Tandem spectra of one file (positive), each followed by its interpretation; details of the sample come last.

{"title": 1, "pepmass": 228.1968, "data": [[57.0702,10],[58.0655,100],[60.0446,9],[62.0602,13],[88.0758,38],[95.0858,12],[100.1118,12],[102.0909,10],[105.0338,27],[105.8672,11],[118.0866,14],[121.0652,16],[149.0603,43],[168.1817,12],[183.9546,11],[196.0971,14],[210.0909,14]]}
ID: Best ion formula, uncertain: C13H26NO2+. Eluted at 789 s.
Peaks:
121.0652 = C8H9O+
118.0866 = C5H12NO2+
102.0909 = C5H12NO+
100.1118 = C6H14N+
95.0858 = C7H11+
88.0758 = C4H10NO+
62.0602 = C2H8NO+
60.0446 = C2H6NO+
58.0655 = C3H8N+
57.0702 = C4H9+

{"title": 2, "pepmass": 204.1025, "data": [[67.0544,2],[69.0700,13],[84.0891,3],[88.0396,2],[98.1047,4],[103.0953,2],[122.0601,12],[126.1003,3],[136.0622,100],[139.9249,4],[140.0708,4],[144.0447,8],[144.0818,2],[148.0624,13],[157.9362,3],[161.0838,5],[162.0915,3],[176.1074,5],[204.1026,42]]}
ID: Best ion formula, uncertain: C12H14NO2+. A better scan would help confirm this. Some main peaks are unassigned, so the spectrum may be mixed. Eluted at 790 s.

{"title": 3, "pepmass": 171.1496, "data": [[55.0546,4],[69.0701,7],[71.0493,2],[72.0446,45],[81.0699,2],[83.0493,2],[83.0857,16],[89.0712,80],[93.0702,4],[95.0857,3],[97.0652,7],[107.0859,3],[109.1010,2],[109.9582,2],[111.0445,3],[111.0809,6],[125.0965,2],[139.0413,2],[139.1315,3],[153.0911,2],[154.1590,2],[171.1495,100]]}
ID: Tentatively 3-Cyclohexyl-1,1-dimethylurea, CN(C)C(=O)NC1CCCCC1 (C9H18N2O, [M+H]+). Eluted at 791 s.
Peaks:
171.1495 = precursor
111.0809 = C7H11O+ (loss of C2H8N2)
97.0652 = C6H9O+ (loss of C3H10N2)
93.0702 = C7H9+ (loss of C2H10N2O)
89.0712 = C3H9N2O+ (loss of C6H10)
83.0857 = C6H11+ (loss of C3H8N2O)
72.0446 = C3H6NO+ (loss of C6H13N)
69.0701 = C5H9+
55.0546 = C4H7+
Candidates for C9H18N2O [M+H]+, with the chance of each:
0.63 3-Cyclohexyl-1,1-dimethylurea, CN(C)C(=O)NC1CCCCC1
0.37 not listed

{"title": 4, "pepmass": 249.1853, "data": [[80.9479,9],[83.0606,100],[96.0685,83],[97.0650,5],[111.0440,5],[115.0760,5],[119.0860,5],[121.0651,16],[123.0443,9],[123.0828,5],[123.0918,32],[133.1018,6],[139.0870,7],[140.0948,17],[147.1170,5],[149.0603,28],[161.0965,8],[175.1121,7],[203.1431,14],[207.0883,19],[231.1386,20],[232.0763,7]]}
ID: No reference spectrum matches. No formula scored well. Mass differences fit C2H6O to 203.1431. Fragments with one fitting formula: 133.1018 C10H13+, 123.0443 C7H7O2+, 121.0651 C8H9O+, 97.0650 C6H9O+. Eluted at 793 s.

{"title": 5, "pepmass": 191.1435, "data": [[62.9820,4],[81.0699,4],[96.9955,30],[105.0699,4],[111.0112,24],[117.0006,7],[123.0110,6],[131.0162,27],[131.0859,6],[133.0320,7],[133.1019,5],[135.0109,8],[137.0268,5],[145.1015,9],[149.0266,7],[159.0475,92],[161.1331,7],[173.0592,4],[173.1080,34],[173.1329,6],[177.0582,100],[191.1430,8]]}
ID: Best ion formula, uncertain: C13H19O+. Some main peaks are unassigned, so the spectrum may be mixed. Eluted at 791 s.

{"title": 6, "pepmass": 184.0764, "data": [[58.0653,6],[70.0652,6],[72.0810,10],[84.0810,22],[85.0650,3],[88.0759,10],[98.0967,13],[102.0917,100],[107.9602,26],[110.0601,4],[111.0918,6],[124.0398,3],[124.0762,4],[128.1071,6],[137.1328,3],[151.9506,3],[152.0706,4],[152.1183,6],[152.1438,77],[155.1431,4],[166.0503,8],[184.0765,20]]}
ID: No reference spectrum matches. No formula scored well. Fragments with one fitting formula: 111.0918 C6H11N2+, 88.0759 C4H10NO+, 58.0653 C3H8N+. Eluted at 792 s.

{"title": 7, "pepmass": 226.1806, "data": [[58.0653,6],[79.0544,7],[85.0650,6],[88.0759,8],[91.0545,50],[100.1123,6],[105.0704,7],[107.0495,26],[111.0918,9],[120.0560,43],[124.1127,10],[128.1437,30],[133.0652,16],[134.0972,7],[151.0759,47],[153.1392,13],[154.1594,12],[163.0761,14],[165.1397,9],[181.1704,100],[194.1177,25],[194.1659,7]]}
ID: The ion is C13H24NO2+. A better scan would help confirm this. Eluted at 790 s.

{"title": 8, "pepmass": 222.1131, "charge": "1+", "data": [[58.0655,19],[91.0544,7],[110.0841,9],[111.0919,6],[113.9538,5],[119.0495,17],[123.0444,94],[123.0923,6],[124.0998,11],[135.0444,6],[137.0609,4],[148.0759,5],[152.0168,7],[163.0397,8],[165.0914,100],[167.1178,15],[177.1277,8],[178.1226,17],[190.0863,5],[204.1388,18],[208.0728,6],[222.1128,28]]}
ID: [M+H]+ of C12H15NO3; a weak lead is Carbofuran, CNC(=O)Oc1cccc2c1OC(C)(C)C2 or something close to it. Eluted at 789 s.
Peaks:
222.1128 = precursor
190.0863 = C11H12NO2+ (loss of CH4O)
178.1226 = C11H16NO+ (loss of CO2)
165.0914 = C10H13O2+ (loss of C2H3NO)
163.0397 = C9H7O3+ (loss of C3H9N)
148.0759 = C9H10NO+ (loss of C3H6O2)
137.0609 = C8H9O2+ (loss of C4H7NO)
135.0444 = C8H7O2+ (loss of C4H9NO)
123.0444 = C7H7O2+ (loss of C5H9NO)
119.0495 = C8H7O+
91.0544 = C7H7+
58.0655 = C3H8N+
Candidates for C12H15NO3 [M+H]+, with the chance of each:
0.43 Carbofuran, CNC(=O)Oc1cccc2c1OC(C)(C)C2
0.57 not listed

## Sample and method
MS platform: Q Exactive
Preparation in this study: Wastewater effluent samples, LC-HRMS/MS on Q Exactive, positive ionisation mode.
Run details: material: wastewater effluent; method: positive mode LC-MS/MS Q Exactive
Project: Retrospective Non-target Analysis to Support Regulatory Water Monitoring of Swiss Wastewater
Keywords: wastewater, wastewater effluent
